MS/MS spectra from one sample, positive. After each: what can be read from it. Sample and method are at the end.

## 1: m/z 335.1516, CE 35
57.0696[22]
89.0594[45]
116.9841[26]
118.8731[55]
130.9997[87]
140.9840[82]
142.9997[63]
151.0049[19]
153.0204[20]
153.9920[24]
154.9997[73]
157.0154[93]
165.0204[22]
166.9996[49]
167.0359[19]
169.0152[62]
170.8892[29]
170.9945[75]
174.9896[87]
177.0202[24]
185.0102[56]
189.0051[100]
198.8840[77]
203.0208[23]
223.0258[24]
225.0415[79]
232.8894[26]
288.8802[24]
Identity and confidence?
Likely nickel adduct ion: NiC18H29O2+. Retention 10.7 min.

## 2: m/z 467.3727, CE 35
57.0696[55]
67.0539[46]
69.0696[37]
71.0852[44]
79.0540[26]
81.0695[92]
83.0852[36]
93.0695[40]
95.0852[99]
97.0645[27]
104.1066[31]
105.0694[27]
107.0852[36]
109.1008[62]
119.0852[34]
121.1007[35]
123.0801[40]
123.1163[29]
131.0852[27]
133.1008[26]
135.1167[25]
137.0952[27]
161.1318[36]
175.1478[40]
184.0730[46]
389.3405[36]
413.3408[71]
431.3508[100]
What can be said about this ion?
Precursor loses 2 H2O to 431.3508, 3 H2O to 413.3408. Fragments with one fitting formula: 161.1318 C12H17+, 137.0952 C9H13O+, 135.1167 C10H15+, 133.1008 C10H13+, 131.0852 C10H11+, 123.1163 C9H15+, 123.0801 C8H11O+, 121.1007 C9H13+, 119.0852 C9H11+, 109.1008 C8H13+, 107.0852 C8H11+, 105.0694 C8H9+, 104.1066 C5H14NO+, 97.0645 C6H9O+, 95.0852 C7H11+, 93.0695 C7H9+, 83.0852 C6H11+, 81.0695 C6H9+, 79.0540 C6H7+, 71.0852 C5H11+, 69.0696 C5H9+, 67.0539 C5H7+, 57.0696 C4H9+. Possible markers: 104.1066 (choline). Retention 10.7 min.

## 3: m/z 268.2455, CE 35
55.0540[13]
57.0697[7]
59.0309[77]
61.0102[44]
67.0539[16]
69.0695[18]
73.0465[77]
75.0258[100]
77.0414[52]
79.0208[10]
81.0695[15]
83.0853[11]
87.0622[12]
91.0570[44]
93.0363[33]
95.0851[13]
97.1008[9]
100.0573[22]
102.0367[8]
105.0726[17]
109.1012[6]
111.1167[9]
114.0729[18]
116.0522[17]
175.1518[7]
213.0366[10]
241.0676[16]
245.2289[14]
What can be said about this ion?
Fragments with one fitting formula: 67.0539 C5H7+, 57.0697 C4H9+, 55.0540 C4H7+. Retention 10.7 min.

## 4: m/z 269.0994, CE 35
55.0540[3] (C4H7+)
59.0310[2]
60.0442[2]
61.0102[3] (C2H5S+)
67.0540[4] (C5H7+)
69.0697[2] (C5H9+)
73.0466[3]
75.0259[9] (C3H7S+)
77.0415[4] (C3H9S+)
79.0541[2] (C6H7+)
81.0696[4] (C6H9+)
91.0541[3] (C7H7+ benzyl/tropylium)
91.0570[4]
93.0364[4] (C3H9OS+)
105.0333[2] (C7H5O+)
109.1011[3]
114.0732[2]
116.0521[3]
123.0801[2] (C8H11O+)
135.0260[3] (C8H7S+)
137.0053[7] (C7H5OS+)
212.0285[4]
213.0363[31] (C13H9OS+ loss of C4H8)
225.0364[5] (C14H9OS+ loss of C3H8)
226.0446[3]
240.0601[6] (C15H12OS+•)
241.0678[50] (C15H13OS+ loss of C2H4)
269.0990[100] (C17H17OS+ precursor)
Best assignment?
Likely 2,4-Diethyl-thioxanthen-9-one, CCc1cc(CC)c2sc3ccccc3c(=O)c2c1 (C17H16OS, [M+H]+). Likely class: Benzothiophenes. Retention 10.8 min.
Ranked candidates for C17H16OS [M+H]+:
  2,4-Diethyl-thioxanthen-9-one, CCc1cc(CC)c2sc3ccccc3c(=O)c2c1, p=0.74
  something else, p=0.26

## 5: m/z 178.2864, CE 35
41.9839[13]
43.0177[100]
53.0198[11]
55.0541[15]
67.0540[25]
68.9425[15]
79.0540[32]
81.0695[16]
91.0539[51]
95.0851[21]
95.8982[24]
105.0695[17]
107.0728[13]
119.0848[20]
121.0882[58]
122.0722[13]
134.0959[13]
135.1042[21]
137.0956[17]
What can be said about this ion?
Unassigned. The spectrum may be mixed. Retention 10.8 min.

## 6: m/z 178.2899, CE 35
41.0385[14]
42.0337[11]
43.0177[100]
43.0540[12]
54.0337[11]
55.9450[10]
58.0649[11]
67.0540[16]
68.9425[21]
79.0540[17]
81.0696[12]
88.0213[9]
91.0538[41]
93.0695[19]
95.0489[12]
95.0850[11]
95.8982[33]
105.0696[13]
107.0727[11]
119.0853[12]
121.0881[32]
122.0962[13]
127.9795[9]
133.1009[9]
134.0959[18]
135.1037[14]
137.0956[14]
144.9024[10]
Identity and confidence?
Unknown. Retention 10.8 min.

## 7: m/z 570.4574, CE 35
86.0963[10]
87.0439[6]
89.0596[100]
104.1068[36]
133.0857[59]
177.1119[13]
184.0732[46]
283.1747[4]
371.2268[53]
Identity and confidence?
Fragments with one fitting formula: 133.0857 C6H13O3+, 104.1068 C5H14NO+, 89.0596 C4H9O2+, 87.0439 C4H7O2+, 86.0963 C5H12N+. Possible markers: 133.0857 (polyethylene glycol unit), 104.1068 (choline), 89.0596 (polyethylene glycol unit). Retention 10.8 min.

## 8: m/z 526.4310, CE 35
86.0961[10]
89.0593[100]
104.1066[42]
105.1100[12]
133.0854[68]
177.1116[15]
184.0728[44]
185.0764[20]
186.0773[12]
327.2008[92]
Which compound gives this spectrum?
Fragments with one fitting formula: 133.0854 C6H13O3+, 104.1066 C5H14NO+, 89.0593 C4H9O2+, 86.0961 C5H12N+. Possible markers: 133.0854 (polyethylene glycol unit), 104.1066 (choline), 89.0593 (polyethylene glycol unit). Retention 10.8 min.

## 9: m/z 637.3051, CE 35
83.0489[32] (C5H7O+)
89.0594[9]
91.0539[5] (C7H7+)
141.0696[4] (C11H9+)
147.1165[33] (C11H15+)
151.0152[5] (C4H8O4P+)
159.0801[5] (C11H11O+)
163.0150[5] (C5H8O4P+)
175.0151[6] (C6H8O4P+)
227.0466[7] (C10H12O4P+)
239.0466[16] (C11H12O4P+)
295.1091[5] (C15H20O4P+)
337.0232[100] (C11H15O8P2+)
393.0858[42] (C15H23O8P2+)
469.1167[13] (C21H27O8P2+)
525.1793[25] (C25H35O8P2+)
581.2418[43] (C29H43O8P2+ loss of C4H8)
637.3046[31] (C33H51O8P2+ precursor)
Identity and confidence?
Ion C33H51O8P2+, likely [M+H]+ of C33H50O8P2; structure open. Retention 10.8 min.
Ranked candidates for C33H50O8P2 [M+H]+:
  CC(C)(C)c1ccc(OP2(=O)OCC3(CO2)COP(=O)(Oc2ccc(C(C)(C)C)cc2C(C)(C)C)OC3)c(C(C)(C)C)c1, p=0.42
  something else, p=0.58

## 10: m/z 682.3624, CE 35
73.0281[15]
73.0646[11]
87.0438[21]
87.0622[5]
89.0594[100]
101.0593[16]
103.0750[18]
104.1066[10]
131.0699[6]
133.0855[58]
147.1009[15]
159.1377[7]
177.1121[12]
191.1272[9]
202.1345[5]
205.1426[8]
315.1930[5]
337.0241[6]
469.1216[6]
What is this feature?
Tentative formulas, best first: C29H57NNaO15+ (94% of fragment height). Fragments with one fitting formula: 159.1377 C9H19O2+, 147.1009 C7H15O3+, 133.0855 C6H13O3+, 131.0699 C6H11O3+, 104.1066 C5H14NO+, 103.0750 C5H11O2+, 101.0593 C5H9O2+, 89.0594 C4H9O2+, 87.0438 C4H7O2+, 73.0646 C4H9O+, 73.0281 C3H5O2+. Possible markers: 133.0855 (polyethylene glycol unit), 89.0594 (polyethylene glycol unit). Retention 10.8 min.

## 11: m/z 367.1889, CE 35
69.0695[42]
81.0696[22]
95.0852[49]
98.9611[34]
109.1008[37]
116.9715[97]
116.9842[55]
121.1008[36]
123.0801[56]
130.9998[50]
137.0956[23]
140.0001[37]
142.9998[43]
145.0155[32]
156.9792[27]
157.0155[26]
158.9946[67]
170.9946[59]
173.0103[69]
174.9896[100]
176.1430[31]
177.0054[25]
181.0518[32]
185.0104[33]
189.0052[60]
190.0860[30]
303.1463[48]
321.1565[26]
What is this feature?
Fragments with one fitting formula: 137.0956 C9H13O+, 123.0801 C8H11O+, 121.1008 C9H13+, 109.1008 C8H13+, 95.0852 C7H11+, 81.0696 C6H9+, 69.0695 C5H9+. Retention 10.8 min.

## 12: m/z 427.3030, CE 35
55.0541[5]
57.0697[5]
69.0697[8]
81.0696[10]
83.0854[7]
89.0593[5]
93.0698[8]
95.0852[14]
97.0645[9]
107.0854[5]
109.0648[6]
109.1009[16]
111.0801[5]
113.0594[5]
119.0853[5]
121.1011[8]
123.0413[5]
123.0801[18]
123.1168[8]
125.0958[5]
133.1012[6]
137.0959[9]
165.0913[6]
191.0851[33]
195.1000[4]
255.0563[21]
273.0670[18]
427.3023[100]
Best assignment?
Fragments with one fitting formula: 137.0959 C9H13O+, 133.1012 C10H13+, 125.0958 C8H13O+, 123.1168 C9H15+, 123.0801 C8H11O+, 121.1011 C9H13+, 119.0853 C9H11+, 113.0594 C6H9O2+, 111.0801 C7H11O+, 109.1009 C8H13+, 109.0648 C7H9O+, 107.0854 C8H11+, 97.0645 C6H9O+, 95.0852 C7H11+, 93.0698 C7H9+, 89.0593 C4H9O2+, 83.0854 C6H11+, 81.0696 C6H9+, 69.0697 C5H9+, 57.0697 C4H9+, 55.0541 C4H7+. Retention 10.9 min.

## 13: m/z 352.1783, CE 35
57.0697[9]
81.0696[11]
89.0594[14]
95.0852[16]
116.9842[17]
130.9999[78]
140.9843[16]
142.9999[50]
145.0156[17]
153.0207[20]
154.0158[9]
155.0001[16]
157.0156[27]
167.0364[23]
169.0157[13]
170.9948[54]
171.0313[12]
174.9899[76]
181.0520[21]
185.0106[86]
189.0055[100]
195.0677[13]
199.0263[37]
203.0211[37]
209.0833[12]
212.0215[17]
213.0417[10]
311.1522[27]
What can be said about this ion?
Likely metal adduct ion. A better scan would help confirm this. Retention 10.9 min.

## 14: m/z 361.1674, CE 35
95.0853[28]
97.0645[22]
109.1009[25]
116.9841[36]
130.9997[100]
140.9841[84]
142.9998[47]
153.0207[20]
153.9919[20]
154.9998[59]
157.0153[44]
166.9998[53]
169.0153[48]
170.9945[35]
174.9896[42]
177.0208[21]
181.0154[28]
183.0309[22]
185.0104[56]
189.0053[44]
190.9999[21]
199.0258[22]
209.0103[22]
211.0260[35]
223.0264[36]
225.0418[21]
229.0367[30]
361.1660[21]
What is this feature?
Fragments with one fitting formula: 109.1009 C8H13+, 97.0645 C6H9O+, 95.0853 C7H11+. Retention 10.9 min.

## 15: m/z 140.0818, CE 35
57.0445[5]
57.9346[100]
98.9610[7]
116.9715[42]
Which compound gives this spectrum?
Ion C6H10N3O+, likely [M+H]+ of C6H9N3O; structure open. Some main peaks are unassigned, so the spectrum may be mixed. Retention 11.0 min.

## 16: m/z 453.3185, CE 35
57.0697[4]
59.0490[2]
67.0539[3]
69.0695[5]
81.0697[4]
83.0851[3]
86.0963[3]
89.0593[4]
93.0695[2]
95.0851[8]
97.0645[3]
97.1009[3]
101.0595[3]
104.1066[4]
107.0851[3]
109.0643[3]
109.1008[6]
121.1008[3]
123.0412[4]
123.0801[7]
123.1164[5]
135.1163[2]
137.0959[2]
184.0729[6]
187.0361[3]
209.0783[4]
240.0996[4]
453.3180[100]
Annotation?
Fragments with one fitting formula: 137.0959 C9H13O+, 135.1163 C10H15+, 123.1164 C9H15+, 123.0801 C8H11O+, 121.1008 C9H13+, 109.1008 C8H13+, 109.0643 C7H9O+, 107.0851 C8H11+, 104.1066 C5H14NO+, 101.0595 C5H9O2+, 97.1009 C7H13+, 97.0645 C6H9O+, 95.0851 C7H11+, 93.0695 C7H9+, 89.0593 C4H9O2+, 86.0963 C5H12N+, 83.0851 C6H11+, 81.0697 C6H9+, 69.0695 C5H9+, 67.0539 C5H7+, 59.0490 C3H7O+, 57.0697 C4H9+. Possible markers: 104.1066 (choline), 89.0593 (polyethylene glycol unit). Retention 11.0 min.

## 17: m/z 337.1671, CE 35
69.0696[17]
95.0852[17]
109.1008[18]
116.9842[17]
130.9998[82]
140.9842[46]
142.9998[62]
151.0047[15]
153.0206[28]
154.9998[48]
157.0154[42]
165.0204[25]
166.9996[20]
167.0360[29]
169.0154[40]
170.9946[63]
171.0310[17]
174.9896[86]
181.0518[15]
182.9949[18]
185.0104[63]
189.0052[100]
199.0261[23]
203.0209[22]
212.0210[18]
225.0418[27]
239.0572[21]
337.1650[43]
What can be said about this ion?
Likely nickel adduct ion: NiC18H31O2+. Retention 11.0 min.

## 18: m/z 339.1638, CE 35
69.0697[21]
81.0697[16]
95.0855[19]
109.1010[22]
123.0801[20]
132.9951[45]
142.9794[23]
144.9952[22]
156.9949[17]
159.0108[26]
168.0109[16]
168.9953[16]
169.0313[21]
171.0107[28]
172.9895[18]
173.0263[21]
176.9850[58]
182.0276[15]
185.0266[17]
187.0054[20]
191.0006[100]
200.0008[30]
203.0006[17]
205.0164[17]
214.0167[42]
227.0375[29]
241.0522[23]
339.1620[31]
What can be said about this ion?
Fragments with one fitting formula: 123.0801 C8H11O+, 109.1010 C8H13+, 95.0855 C7H11+, 81.0697 C6H9+, 69.0697 C5H9+. Retention 11.0 min.

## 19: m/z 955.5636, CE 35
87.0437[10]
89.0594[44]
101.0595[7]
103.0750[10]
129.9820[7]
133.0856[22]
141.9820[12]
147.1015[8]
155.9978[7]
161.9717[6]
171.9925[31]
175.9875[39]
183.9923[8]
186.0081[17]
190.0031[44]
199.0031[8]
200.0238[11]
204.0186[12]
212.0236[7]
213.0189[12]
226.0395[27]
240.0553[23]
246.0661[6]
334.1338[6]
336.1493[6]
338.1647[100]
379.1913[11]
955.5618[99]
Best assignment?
Fragments with one fitting formula: 147.1015 C7H15O3+, 133.0856 C6H13O3+, 103.0750 C5H11O2+, 101.0595 C5H9O2+, 89.0594 C4H9O2+, 87.0437 C4H7O2+. Possible markers: 133.0856 (polyethylene glycol unit), 89.0594 (polyethylene glycol unit). Retention 11.0 min.

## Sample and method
Organism: Homo sapiens
Mass spectrometer: Thermo Orbitrap Fusion Lumos Tribrid
Method: reversed-phase positive
Material: bone marrow serum
Time: day 28 after CAR T infusion
Clinical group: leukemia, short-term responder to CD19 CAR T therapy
Treatment: CD19 CAR T cell therapy
Run details: outcome: Short term responders
Title: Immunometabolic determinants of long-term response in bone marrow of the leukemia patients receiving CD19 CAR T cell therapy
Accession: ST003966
